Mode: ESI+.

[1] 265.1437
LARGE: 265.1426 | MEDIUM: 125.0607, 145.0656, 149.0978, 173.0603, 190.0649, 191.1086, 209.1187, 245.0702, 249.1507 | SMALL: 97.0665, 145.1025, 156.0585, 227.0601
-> Ion formula probably C15H21O4+. Elutes at 3.6 min.
Annotated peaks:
  m/z 97.0665 C6H9O+
  m/z 125.0607 C7H9O2+
  m/z 145.0656 C10H9O+
  m/z 145.1025 C11H13+
  m/z 149.0978 C10H13O+
  m/z 191.1086 C12H15O2+ (loss of C3H6O2)
  m/z 209.1187 C12H17O3+ (loss of C3H4O)
  m/z 265.1426 C15H21O4+ (precursor)

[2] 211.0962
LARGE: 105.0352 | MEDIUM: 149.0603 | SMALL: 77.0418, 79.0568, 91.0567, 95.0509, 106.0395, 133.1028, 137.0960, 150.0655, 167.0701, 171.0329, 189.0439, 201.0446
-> Likely 2-(2-Hydroxyethoxy)ethyl benzoate, O=C(OCCOCCO)c1ccccc1 (C11H14O4, [M+H]+). Likely class: Benzene and substituted derivatives. Elutes at 3.5 min.
Annotated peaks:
  m/z 95.0509 C6H7O+
  m/z 105.0352 C7H5O+ benzoyl
  m/z 149.0603 C9H9O2+ (loss of C2H6O2)
  m/z 167.0701 C9H11O3+ (loss of C2H4O)
Ranked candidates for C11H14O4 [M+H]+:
  2-(2-Hydroxyethoxy)ethyl benzoate, O=C(OCCOCCO)c1ccccc1 (73%)
  not listed (27%)

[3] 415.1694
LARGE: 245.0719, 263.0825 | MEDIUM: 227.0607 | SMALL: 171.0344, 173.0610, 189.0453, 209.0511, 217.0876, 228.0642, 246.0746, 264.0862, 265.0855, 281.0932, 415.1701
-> Ion formula probably C30H23O2+. Possibly formed in the source. Some main peaks are unassigned, so the spectrum may be mixed. Elutes at 3.5 min.

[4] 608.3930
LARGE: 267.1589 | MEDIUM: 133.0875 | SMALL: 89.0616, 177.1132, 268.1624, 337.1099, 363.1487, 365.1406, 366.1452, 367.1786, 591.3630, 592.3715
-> Tentatively HO-PEG13-OH, OCCOCCOCCOCCOCCOCCOCCOCCOCCOCCOCCOCCOCCO (C26H54O14, [M+NH4]+). Elutes at 3.4 min.
Annotated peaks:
  m/z 89.0616 C4H9O2+
  m/z 133.0875 C6H13O3+
  m/z 177.1132 C8H17O4+
  m/z 267.1589 C15H23O4+
Ranked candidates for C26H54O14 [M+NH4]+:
  HO-PEG13-OH, OCCOCCOCCOCCOCCOCCOCCOCCOCCOCCOCCOCCOCCO (69%)
  not listed (31%)

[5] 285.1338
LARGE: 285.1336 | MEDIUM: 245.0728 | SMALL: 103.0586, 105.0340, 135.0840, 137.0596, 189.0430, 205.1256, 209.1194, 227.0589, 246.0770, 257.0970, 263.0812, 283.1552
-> Composition C12H22NaO6+; not identified further. Another ion of the same compound would help confirm this. Elutes at 3.4 min.

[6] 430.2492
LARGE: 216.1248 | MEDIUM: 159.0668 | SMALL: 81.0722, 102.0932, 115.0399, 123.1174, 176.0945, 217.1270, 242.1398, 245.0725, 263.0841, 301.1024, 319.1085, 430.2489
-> Likely COC(=O)CCC(=O)OCCN1C(C)(C)CC(OC(=O)CCC(=O)OC)CC1(C)C (C21H35NO8, [M+H]+). Elutes at 3.4 min.
Annotated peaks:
  m/z 115.0399 C5H7O3+
  m/z 123.1174 C9H15+
  m/z 159.0668 C7H11O4+
  m/z 216.1248 C10H18NO4+
  m/z 430.2489 C21H36NO8+ (precursor)
Ranked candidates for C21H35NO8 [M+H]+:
  COC(=O)CCC(=O)OCCN1C(C)(C)CC(OC(=O)CCC(=O)OC)CC1(C)C (77%)
  not listed (23%)

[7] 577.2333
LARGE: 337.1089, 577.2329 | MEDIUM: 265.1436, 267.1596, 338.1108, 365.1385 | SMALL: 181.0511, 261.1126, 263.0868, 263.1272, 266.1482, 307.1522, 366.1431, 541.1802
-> Likely formula C27H38O12 ([M+Na]+, ion C27H38NaO12+). Another ion of the same compound would help confirm this. Elutes at 3.5 min.
Annotated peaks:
  m/z 181.0511 C9H9O4+
  m/z 577.2329 C27H38NaO12+ (precursor)

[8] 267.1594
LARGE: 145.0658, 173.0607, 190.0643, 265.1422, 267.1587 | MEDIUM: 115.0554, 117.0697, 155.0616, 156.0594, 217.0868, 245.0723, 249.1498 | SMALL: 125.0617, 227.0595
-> Ion formula probably C15H23O4+. A better scan would help confirm this. Elutes at 3.5 min.

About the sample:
Species: Homo sapiens
Acquired on: maXis
Preparation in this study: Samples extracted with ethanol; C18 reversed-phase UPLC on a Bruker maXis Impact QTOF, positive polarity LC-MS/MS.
Clinical group: healthy late preterm infant
Material: oral cavity swab
Method: C18 RP-UPLC maXis Impact positive mode
Repository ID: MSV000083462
